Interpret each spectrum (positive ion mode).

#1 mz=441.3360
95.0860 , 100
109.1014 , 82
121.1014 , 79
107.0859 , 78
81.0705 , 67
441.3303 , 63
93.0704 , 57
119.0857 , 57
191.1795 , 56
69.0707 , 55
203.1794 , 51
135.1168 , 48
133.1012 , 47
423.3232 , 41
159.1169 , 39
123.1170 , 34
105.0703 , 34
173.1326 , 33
Fragments with one fitting formula: 135.1168 C10H15+, 121.1014 C9H13+, 119.0857 C9H11+, 109.1014 C8H13+, 107.0859 C8H11+, 95.0860 C7H11+, 93.0704 C7H9+, 81.0705 C6H9+. No formula scored well. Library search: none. CE 27.5.

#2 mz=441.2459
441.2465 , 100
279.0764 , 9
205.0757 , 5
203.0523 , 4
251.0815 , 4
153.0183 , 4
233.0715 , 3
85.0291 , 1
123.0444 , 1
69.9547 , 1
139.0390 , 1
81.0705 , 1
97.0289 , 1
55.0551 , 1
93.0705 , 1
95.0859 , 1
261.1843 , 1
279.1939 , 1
Ion formula probably C21H38NaO8+. CE 27.5.

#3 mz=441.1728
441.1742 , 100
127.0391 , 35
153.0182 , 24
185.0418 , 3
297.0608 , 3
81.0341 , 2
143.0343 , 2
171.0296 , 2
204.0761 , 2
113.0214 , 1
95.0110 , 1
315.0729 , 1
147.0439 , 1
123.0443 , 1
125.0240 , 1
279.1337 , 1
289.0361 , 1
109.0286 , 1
Fragments with one fitting formula: 171.0296 C7H7O5+, 143.0343 C6H7O4+, 127.0391 C6H7O3+, 81.0341 C5H5O+. No formula scored well. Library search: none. CE 27.5.

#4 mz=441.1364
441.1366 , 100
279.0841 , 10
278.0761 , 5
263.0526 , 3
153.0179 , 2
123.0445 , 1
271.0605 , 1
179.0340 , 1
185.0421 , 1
Mass differences fit C6H10O5 to 279.0841. Likely formula C18H26O11 ([M+Na]+, ion C18H26NaO11+). Likely class: Organooxygen compounds. CE 27.5.

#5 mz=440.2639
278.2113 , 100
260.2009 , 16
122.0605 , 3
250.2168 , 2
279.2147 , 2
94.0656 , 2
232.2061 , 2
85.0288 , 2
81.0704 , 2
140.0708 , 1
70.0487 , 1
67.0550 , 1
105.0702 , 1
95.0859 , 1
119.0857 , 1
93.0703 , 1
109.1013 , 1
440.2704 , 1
Mass differences fit C6H10O5 to 278.2113, C6H12O6 to 260.2009. Ion formula probably C23H38NO7+. CE 27.5.

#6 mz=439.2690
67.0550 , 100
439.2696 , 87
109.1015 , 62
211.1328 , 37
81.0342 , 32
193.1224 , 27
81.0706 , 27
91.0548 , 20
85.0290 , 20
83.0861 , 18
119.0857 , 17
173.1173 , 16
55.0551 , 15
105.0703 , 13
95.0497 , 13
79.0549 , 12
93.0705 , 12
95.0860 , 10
Likely formula C24H38O7 ([M+H]+, ion C24H39O7+). CE 27.5.

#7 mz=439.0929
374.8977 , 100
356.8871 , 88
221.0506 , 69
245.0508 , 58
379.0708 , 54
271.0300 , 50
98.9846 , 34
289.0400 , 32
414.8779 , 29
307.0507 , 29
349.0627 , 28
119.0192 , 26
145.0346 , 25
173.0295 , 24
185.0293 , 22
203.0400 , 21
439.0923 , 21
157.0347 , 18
Mass differences fit C5H8O4 to 307.0507. No formula scored well. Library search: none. CE 27.5.

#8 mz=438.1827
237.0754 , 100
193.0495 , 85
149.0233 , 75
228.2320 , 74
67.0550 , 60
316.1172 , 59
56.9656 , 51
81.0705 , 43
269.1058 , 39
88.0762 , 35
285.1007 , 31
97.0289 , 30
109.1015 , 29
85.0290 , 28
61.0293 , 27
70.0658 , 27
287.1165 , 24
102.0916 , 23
Fragments with one fitting formula: 109.1015 C8H13+, 102.0916 C5H12NO+, 97.0289 C5H5O2+, 88.0762 C4H10NO+, 85.0290 C4H5O2+, 81.0705 C6H9+. No formula scored well. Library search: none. CE 27.5.

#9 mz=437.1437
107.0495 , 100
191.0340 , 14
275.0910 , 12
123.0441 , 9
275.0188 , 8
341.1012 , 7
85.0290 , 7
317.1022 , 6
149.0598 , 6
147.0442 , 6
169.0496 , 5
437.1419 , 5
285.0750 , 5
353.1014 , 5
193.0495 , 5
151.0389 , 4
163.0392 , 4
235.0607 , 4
Mass differences fit C6H10O5 to 275.0910. [M+H]+ of C21H24O10; a weak lead is Nothofagin, O=C(CCc1ccc(O)cc1)c1c(O)cc(O)c(C2OC(CO)C(O)C(O)C2O)c1O or something close to it. CE 27.5.
Possible structures for C21H24O10 [M+H]+ (probability): Nothofagin, O=C(CCc1ccc(O)cc1)c1c(O)cc(O)c(C2OC(CO)C(O)C(O)C2O)c1O: 0.20 | other: 0.80

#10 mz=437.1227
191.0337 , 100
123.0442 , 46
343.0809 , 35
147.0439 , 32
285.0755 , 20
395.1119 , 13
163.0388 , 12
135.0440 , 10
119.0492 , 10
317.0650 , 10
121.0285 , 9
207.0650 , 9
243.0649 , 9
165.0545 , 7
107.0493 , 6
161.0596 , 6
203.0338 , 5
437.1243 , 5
Mass differences fit C2H2O to 395.1119. Likely formula C24H20O8 ([M+H]+, ion C24H21O8+). CE 27.5.
Possible structures for C24H20O8 [M+H]+ (probability): O=C1CC(c2ccc(O)cc2)c2c(cc(O)c3c2OC(c2ccc(O)c(O)c2)C(O)C3)O1: 0.30 | O=C1CC(c2ccc(O)cc2)c2c(O)cc3c(c2O1)CC(O)C(c1ccc(O)c(O)c1)O3 (in silico): 0.09 | other: 0.61

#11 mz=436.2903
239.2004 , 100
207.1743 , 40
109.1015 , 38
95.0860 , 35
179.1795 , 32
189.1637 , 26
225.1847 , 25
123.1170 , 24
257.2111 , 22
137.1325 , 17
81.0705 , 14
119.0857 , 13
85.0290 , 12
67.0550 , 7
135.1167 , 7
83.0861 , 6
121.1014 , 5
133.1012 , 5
Ion formula probably C21H42NO8+. CE 27.5.

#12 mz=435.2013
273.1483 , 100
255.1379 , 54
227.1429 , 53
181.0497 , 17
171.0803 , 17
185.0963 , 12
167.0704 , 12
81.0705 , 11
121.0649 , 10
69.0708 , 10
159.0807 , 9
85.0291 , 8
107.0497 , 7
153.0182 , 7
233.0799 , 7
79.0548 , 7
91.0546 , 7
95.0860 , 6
Mass differences fit C6H10O5 to 273.1483, C6H12O6 to 255.1379. Likely formula C23H30O8 ([M+H]+, ion C23H31O8+). CE 27.5.

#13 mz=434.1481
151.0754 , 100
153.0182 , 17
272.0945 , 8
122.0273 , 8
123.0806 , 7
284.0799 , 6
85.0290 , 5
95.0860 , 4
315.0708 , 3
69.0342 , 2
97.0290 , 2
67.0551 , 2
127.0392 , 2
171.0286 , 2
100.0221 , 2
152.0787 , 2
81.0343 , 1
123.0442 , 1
Fragments with one fitting formula: 123.0806 C8H11O+. Candidate ion formulas, none certain: C18H28NO9S+, score 0.86. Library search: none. CE 27.5.

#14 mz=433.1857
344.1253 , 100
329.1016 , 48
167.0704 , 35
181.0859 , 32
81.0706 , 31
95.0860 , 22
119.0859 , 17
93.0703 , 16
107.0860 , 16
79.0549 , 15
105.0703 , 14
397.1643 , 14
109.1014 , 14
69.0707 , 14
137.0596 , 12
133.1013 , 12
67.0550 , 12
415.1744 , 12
Mass differences fit 2 H2O to 397.1643. [M+H]+ of C23H28O8; a weak lead is De-4'-O-methylyangambin, COc1cc(C2OCC3C(c4cc(OC)c(OC)c(OC)c4)OCC23)cc(OC)c1O or something close to it. CE 27.5.
Possible structures for C23H28O8 [M+H]+ (probability): De-4'-O-methylyangambin, COc1cc(C2OCC3C(c4cc(OC)c(OC)c(OC)c4)OCC23)cc(OC)c1O: 0.24 | COc1cc(C2OCC3C(c4cc(OC)c(OC)c(OC)c4)OCC23)cc(O)c1OC: 0.03 | other: 0.73

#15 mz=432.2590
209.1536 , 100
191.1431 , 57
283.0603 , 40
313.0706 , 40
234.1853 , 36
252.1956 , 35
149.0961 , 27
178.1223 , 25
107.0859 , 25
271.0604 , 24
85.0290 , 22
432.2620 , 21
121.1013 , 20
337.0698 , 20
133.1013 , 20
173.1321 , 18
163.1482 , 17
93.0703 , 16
Mass differences fit C6H12O6 to 252.1956. Fragments with one fitting formula: 173.1321 C13H17+, 163.1482 C12H19+, 149.0961 C10H13O+, 133.1013 C10H13+, 121.1013 C9H13+, 107.0859 C8H11+, 93.0703 C7H9+, 85.0290 C4H5O2+. No formula scored well. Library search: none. CE 27.5.

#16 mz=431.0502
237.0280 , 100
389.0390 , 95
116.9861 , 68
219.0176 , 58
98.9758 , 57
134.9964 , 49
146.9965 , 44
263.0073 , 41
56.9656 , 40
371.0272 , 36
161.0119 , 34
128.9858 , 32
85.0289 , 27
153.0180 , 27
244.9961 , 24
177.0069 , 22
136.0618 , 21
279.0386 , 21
Reads as calcium adduct ion (CaC15H19O12+). CE 27.5.

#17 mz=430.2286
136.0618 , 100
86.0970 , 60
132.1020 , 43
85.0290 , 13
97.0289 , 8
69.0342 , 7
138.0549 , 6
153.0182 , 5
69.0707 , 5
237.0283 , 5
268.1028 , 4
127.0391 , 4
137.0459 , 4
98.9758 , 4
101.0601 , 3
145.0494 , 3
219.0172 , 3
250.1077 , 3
Fragments with one fitting formula: 138.0549 C7H8NO2+, 136.0618 C5H6N5+, 132.1020 C6H14NO2+, 97.0289 C5H5O2+, 86.0970 C5H12N+, 85.0290 C4H5O2+. No formula scored well. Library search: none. CE 27.5.

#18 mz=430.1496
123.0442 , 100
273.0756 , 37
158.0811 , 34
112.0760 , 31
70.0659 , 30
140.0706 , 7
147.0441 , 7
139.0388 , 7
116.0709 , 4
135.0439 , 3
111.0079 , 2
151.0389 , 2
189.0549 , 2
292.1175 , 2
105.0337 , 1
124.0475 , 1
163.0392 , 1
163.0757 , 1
Ion formula probably C22H24NO8+. CE 27.5.

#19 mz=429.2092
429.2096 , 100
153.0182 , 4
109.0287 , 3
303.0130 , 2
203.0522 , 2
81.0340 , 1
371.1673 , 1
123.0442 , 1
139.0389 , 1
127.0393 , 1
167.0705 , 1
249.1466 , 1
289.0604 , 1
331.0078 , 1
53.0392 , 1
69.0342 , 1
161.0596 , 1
Mass differences fit C6H12O6 to 249.1466. Fragments with one fitting formula: 139.0389 C7H7O3+, 127.0393 C6H7O3+, 123.0442 C7H7O2+, 109.0287 C6H5O2+, 81.0340 C5H5O+. No formula scored well. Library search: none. CE 27.5.

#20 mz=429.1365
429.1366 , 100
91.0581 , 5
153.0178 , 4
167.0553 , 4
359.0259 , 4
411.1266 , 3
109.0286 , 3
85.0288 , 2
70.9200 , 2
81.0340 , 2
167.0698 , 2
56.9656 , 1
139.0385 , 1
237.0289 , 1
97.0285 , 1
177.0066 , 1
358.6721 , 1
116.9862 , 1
Mass differences fit H2O to 411.1266. Fragments with one fitting formula: 109.0286 C6H5O2+, 97.0285 C5H5O2+, 85.0288 C4H5O2+, 81.0340 C5H5O+. No formula scored well. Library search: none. CE 27.5.

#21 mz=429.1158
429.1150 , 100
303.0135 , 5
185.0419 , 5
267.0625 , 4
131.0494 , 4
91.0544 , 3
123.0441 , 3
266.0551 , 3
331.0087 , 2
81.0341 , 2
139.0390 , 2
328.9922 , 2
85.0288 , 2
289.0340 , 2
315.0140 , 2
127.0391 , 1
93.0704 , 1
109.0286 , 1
Mass differences fit C6H10O5 to 267.0625. Likely formula C20H22O9 ([M+Na]+, ion C20H22NaO9+). CE 27.5.
Possible structures for C20H22O9 [M+Na]+ (probability): tetrahydroxyl diphenylethylene-2-o-glucoside, OCC1OC(Oc2c(O)cc(O)cc2C=Cc2ccc(O)cc2)C(O)C(O)C1O: 0.30 | Resveratroloside, OCC1OC(Oc2ccc(C=Cc3cc(O)cc(O)c3)cc2O)C(O)C(O)C1O: 0.06 | trichocarpin, O=C(OCc1ccccc1)c1cc(O)ccc1OC1OC(CO)C(O)C(O)C1O: 0.04 | OCC1OC(Oc2ccc(O)cc2C=Cc2ccc(O)c(O)c2)C(O)C(O)C1O: 0.04 | other: 0.56

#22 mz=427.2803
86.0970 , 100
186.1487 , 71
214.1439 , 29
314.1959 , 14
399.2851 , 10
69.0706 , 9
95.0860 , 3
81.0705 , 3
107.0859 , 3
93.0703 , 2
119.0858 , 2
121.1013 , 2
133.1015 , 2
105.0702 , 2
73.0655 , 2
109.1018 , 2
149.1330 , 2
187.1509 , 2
Likely formula C22H38N2O6 ([M+H]+, ion C22H39N2O6+). Likely class: Peptidomimetics. CE 27.5.
Possible structures for C22H38N2O6 [M+H]+ (probability): Angolide, CCC(C)C1N=C(O)C(C(C)C)OC(=O)C(C(C)CC)N=C(O)C(C(C)C)OC1=O: 0.43 | CC(C)C1OC(=O)C(C(C)C)N(C)C(=O)C(C(C)C)OC(=O)C(C(C)C)N(C)C1=O: 0.16 | other: 0.41

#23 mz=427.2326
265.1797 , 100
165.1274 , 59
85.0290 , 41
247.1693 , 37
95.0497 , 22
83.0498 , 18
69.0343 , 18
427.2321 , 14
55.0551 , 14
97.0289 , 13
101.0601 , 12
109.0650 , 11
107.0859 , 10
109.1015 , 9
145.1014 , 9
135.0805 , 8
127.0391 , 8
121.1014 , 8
Mass differences fit C6H10O5 to 265.1797, C6H12O6 to 247.1693. Likely formula C22H34O8 ([M+H]+, ion C22H35O8+). CE 27.5.

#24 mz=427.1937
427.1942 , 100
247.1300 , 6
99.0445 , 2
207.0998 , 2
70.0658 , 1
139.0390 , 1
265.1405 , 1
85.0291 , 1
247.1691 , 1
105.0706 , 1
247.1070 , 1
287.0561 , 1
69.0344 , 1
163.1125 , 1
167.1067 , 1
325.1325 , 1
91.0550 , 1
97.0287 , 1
Mass differences fit C6H10O5 to 265.1405, C6H12O6 to 247.1300. Fragments with one fitting formula: 163.1125 C11H15O+, 139.0390 C7H7O3+, 99.0445 C5H7O2+, 97.0287 C5H5O2+. No formula scored well. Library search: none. CE 27.5.

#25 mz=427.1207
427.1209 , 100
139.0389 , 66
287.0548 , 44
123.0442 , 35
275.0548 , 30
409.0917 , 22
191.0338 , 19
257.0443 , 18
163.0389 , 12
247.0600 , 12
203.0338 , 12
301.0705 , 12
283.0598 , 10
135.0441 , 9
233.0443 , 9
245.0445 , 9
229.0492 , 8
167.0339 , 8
Reads as calcium adduct ion (CaC17H27N2O6S+). CE 27.5.

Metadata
Study organism: Vernicia fordii
MS platform: Q Exactive
Dataset: Reference metabolome of Vernicia fordii, several tissues, redundant spectra removed
